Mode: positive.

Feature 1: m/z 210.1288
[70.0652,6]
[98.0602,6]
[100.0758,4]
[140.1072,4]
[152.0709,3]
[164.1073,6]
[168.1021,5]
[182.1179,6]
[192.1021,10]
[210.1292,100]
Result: Tentative composition C12H17FNO+. This spectrum alone may not be enough to confirm it. Retention time: 11.2 min.

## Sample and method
Instrument: Q Exactive HF
Study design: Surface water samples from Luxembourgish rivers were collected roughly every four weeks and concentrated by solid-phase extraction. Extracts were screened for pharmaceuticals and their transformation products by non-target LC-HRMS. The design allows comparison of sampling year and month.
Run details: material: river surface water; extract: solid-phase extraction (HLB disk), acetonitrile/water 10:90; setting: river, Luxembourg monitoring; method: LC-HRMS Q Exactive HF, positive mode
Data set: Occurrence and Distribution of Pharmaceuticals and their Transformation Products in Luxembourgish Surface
